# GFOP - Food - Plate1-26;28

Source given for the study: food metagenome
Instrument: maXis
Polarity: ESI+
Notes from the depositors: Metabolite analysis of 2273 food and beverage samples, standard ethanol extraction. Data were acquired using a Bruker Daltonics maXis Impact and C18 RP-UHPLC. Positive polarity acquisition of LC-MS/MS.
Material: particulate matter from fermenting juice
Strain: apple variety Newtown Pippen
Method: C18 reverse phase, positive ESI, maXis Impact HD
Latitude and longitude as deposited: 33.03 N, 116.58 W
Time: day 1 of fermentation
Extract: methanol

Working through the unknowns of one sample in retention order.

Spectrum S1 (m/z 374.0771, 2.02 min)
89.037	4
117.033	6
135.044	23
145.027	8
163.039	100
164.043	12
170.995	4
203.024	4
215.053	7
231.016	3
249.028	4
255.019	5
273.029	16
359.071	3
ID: No formula scored well. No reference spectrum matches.

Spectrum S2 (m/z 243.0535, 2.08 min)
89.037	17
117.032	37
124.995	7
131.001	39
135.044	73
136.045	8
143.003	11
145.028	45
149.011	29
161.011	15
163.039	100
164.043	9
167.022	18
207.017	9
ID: Reads as calcium adduct ion (CaC7H13N3O4+).

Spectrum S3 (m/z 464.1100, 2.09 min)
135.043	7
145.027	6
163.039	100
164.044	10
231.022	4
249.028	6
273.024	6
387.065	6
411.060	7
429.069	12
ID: Formula candidates: C24H22N3O3S2+ 0.10. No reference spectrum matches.

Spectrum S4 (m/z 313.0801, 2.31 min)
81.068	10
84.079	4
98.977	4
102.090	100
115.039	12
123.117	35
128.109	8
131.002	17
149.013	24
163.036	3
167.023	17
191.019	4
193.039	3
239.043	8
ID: Likely metal adduct ion. A better scan would help confirm this.

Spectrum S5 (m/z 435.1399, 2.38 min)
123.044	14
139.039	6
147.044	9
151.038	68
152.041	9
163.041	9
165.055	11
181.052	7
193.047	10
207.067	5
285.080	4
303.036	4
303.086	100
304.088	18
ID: Low-mass fragments fit 139.039 C7H7O3+, 123.044 C7H7O2+. No formula scored well. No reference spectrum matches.

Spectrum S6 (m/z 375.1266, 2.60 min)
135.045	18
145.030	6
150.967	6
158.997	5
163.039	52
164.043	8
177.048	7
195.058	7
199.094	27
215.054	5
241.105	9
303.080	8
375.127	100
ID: Best ion formula, uncertain: C14H24NaO10+.
Assigned peaks: 163.039: C9H7O3+; 199.094: C8H16NaO4+; 215.054: C9H11O6+; 375.127: precursor

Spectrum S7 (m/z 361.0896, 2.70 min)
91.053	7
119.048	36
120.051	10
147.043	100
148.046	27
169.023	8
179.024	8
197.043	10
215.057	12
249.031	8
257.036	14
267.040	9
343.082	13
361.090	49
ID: Tentatively O=C(C=Cc1ccc(O)cc1)OC1CC(O)(C(=O)O)CC(O)C1O or a related isomer (C16H18O8, [M+Na]+). Likely class: Organooxygen compounds. A better scan would help confirm this.
Possible structures for C16H18O8 [M+Na]+ (probability): O=C(C=Cc1ccc(O)cc1)OC1CC(O)(C(=O)O)CC(O)C1O 36%; 4-P-Coumaroylquinic acid, O=C(C=Cc1ccc(O)cc1)OC1C(O)CC(O)(C(=O)O)CC1O 10%; O=C(C=Cc1ccc(O)cc1)OC(=O)C1(O)CC(O)C(O)C(O)C1 3%; something else 51%
Assigned peaks: 91.053: C7H7+; 119.048: C8H7O+; 147.043: C9H7O2+; 197.043: C9H9O5+; 361.090: precursor

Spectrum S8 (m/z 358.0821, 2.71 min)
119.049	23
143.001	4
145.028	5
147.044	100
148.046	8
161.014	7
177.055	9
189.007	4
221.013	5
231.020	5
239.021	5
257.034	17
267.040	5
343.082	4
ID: No formula scored well. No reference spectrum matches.

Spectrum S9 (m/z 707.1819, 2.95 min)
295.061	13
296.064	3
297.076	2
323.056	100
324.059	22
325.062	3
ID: Best ion formula, uncertain: C32H35O18+.
Assigned peaks: 295.061: C17H11O5+; 323.056: C18H11O6+

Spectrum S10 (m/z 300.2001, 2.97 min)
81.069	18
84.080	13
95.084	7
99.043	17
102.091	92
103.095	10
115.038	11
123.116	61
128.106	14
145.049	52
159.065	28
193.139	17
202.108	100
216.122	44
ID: Reads as magnesium adduct ion (MgC12H31NO4Na+).

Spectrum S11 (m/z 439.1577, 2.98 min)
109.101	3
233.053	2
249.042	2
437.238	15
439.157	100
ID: Best ion formula, uncertain: C19H28NaO10+. This ion alone may not settle the call.

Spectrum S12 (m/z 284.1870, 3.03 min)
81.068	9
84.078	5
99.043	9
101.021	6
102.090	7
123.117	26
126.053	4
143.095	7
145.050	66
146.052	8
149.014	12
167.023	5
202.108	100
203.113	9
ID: Low-mass fragments fit 123.117 C9H15+. No formula scored well. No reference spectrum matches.

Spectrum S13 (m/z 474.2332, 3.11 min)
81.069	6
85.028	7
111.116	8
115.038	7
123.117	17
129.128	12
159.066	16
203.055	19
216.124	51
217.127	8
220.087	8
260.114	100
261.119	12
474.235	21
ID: Best ion formula, uncertain: C22H36NO10+.
Assigned peaks: 81.069: C6H9+; 85.028: C4H5O2+; 111.116: C8H15+; 115.038: C5H7O3+; 123.117: C9H15+; 129.128: C8H17O+; 159.066: C10H9NO+•; 203.055: C8H11O6+; 216.124: C10H18NO4+; 260.114: C11H18NO6+; 474.235: precursor

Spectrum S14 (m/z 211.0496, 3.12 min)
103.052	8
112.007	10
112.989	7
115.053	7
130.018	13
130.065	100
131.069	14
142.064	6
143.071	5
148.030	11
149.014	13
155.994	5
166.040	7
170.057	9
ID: Low-mass fragments fit 115.053 C9H7+. No formula scored well. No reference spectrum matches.

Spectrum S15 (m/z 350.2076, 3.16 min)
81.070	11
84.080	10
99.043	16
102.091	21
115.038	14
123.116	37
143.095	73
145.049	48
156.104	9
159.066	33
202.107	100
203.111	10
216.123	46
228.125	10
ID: Ion C18H28N3O4+, likely [M+H]+ of C18H27N3O4; structure open. A better scan would help confirm this.
Assigned peaks: 81.070: C6H9+; 84.080: C5H10N+; 102.091: C5H12NO+; 115.038: C5H7O3+; 123.116: C9H15+; 145.049: C6H9O4+; 159.066: C7H11O4+; 202.107: C9H16NO4+; 216.123: C10H18NO4+; 228.125: C14H16N2O+•

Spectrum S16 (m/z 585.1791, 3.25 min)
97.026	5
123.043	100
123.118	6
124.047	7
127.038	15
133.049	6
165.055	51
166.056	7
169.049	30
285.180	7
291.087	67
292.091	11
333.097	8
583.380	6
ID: Tentatively 3-hydroxyphloretin 2'-O-xylosylglucoside, O=C(CCc1ccc(O)c(O)c1)c1c(O)cc(O)cc1OC1OC(COC2OCC(O)C(O)C2O)C(O)C(O)C1O or a related isomer (C26H32O15, [M+H]+). Likely class: Flavonoids.
Assigned peaks: 123.043: C7H7O2+; 127.038: C6H7O3+; 133.049: C5H9O4+; 165.055: C9H9O3+; 169.049: C8H9O4+; 291.087: C15H15O6+; 333.097: C17H17O7+

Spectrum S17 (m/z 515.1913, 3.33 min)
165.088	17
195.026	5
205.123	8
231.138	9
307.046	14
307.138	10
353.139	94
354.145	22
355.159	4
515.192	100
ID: Best ion formula, uncertain: C22H36NaO10S+.
Assigned peaks: 165.088: C8H14NaO2+; 205.123: C13H17O2+; 231.138: C15H19O2+; 307.138: C13H23O8+; 515.192: precursor

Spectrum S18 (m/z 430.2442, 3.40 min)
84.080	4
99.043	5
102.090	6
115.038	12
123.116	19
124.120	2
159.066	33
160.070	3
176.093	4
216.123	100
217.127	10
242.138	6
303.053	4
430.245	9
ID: Likely COC(=O)CCC(=O)OCCN1C(C)(C)CC(OC(=O)CCC(=O)OC)CC1(C)C (C21H35NO8, [M+H]+). Likely class: Carboxylic acids and derivatives.
Possible structures for C21H35NO8 [M+H]+ (probability): COC(=O)CCC(=O)OCCN1C(C)(C)CC(OC(=O)CCC(=O)OC)CC1(C)C 78%; something else 22%
Assigned peaks: 99.043: C5H7O2+; 102.090: C5H12NO+; 115.038: C5H7O3+ (*C(=O)CCC(=O)OC); 123.116: C9H15+; 159.066: C7H11O4+ (*CCOC(=O)CCC(=O)OC); 216.123: C10H18NO4+; 242.138: C12H20NO4+; 430.245: precursor

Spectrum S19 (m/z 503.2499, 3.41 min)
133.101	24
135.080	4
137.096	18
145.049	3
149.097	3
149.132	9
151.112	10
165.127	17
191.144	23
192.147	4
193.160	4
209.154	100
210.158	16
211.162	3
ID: Tentatively CC1=C(C=CC(C)OC2OC(COC3OCC(O)C(O)C3O)C(O)C(O)C2O)C(C)(C)CC(=O)C1 or a related isomer (C24H38O11, [M+H]+). Likely class: Fatty Acyls.
Possible structures for C24H38O11 [M+H]+ (probability): CC1=C(C=CC(C)OC2OC(COC3OCC(O)C(O)C3O)C(O)C(O)C2O)C(C)(C)CC(=O)C1 25%; CC1=CC(=O)CC(C)(C)C1C=CC(C)OC1OC(COC2OC(CO)C(O)C2O)C(O)C(O)C1O 7%; CC1=C(C=CC(C)OC2OC(CO)C(O)C(O)C2OC2OCC(O)(CO)C2O)C(C)(C)CC(=O)C1 5%; 3-Oxo-alpha-ionol 9-[apiosyl-(1->6)-glucoside], CC1=CC(=O)CC(C)(C)C1C=CC(C)OC1OC(COC2OCC(O)(CO)C2O)C(O)C(O)C1O 3%; something else 60%
Assigned peaks: 133.101: C10H13+; 137.096: C9H13O+; 149.132: C11H17+; 165.127: C11H17O+; 191.144: C13H19O+; 209.154: C13H21O2+

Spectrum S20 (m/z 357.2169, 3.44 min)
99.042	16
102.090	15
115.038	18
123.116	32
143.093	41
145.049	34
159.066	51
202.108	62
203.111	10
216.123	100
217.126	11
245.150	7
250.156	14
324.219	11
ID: Reads as magnesium adduct ion (MgC17H34N2O2Cl+).

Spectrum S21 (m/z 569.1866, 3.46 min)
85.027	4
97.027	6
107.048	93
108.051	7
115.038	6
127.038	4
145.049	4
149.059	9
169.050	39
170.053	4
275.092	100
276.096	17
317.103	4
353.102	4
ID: Ion C26H33O14+, likely [M+H]+ of C26H32O14; structure open. Likely class: Flavonoids.
Possible structures for C26H32O14 [M+H]+ (probability): O=C(CCc1ccc(O)cc1)c1c(O)cc(O)cc1OC1OC(COC2OCC(O)C(O)C2O)C(O)C(O)C1O 30%; Phloretin xylosyl-galactoside, O=C(CCc1ccc(O)cc1)c1c(O)cc(O)cc1OC1OC(CO)C(O)C(O)C1OC1OC(CO)C(O)C1O 4%; something else 66%
Assigned peaks: 97.027: C5H5O2+; 107.048: C7H7O+; 115.038: C5H7O3+; 149.059: C9H9O2+; 169.050: C8H9O4+; 275.092: C15H15O5+; 317.103: C17H17O6+

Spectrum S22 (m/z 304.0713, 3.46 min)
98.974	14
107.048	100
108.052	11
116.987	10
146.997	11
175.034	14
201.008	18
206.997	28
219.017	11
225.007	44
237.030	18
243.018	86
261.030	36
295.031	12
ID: Reads as calcium adduct ion (CaC10H18NO7+).

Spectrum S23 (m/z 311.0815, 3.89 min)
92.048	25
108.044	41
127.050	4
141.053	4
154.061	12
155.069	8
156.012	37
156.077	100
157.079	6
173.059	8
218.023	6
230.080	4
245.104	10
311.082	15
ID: Likely Sulfadimethoxine, COc1cc(NS(=O)(=O)c2ccc(N)cc2)nc(OC)n1 (C12H14N4O4S, [M+H]+). Likely class: Benzene and substituted derivatives.
Possible structures for C12H14N4O4S [M+H]+ (probability): Sulfadimethoxine, COc1cc(NS(=O)(=O)c2ccc(N)cc2)nc(OC)n1 79%; sulphamoprine, COc1cc(OC)nc(NS(=O)(=O)c2ccc(N)cc2)n1 9%; Sulfadoxine, COc1ncnc(NS(=O)(=O)c2ccc(N)cc2)c1OC 5%; something else 7%
Assigned peaks: 92.048: C6H6N+ (*c1ccc(N)cc1); 108.044: C6H6NO+; 154.061: C6H8N3O2+ (*Nc1cc(OC)nc(OC)n1); 156.012: C6H6NO2S+ (*S(=O)(=O)c1ccc(N)cc1); 156.077: C6H10N3O2+ (*Nc1cc(OC)nc(OC)n1); 218.023: C6H8N3O4S+ (*S(=O)(=O)Nc1cc(OC)nc(OC)n1); 311.082: precursor

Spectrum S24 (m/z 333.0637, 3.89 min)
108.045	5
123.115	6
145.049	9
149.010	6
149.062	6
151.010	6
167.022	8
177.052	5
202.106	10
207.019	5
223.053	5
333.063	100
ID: Ion formula C12H14N4NaO4S+; adduct and structure open. Likely class: Benzene and substituted derivatives. This ion alone may not settle the call.
Assigned peaks: 108.045: C6H6NO+; 177.052: C8H10NaO3+; 207.019: C7H8N2NaO2S+; 223.053: C10H11N2O2S+; 333.063: precursor

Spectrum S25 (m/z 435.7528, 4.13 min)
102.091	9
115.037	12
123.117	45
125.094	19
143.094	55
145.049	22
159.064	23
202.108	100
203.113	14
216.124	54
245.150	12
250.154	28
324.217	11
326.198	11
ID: Low-mass fragments fit 123.117 C9H15+. No formula scored well. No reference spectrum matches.

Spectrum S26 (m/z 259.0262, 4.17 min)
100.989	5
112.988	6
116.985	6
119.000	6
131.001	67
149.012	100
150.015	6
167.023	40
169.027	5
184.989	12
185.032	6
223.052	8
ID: Likely metal adduct ion.

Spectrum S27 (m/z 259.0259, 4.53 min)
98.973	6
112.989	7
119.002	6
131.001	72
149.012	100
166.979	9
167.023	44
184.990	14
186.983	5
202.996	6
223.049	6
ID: Likely metal adduct ion.

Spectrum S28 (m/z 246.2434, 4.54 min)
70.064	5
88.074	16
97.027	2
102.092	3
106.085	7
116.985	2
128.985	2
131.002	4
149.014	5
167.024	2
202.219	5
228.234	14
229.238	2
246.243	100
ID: Ion formula C14H32NO2+; adduct and structure open. A better scan would help confirm this.

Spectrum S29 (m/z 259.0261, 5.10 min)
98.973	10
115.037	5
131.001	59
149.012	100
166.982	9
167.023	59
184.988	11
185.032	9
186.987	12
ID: Likely metal adduct ion.
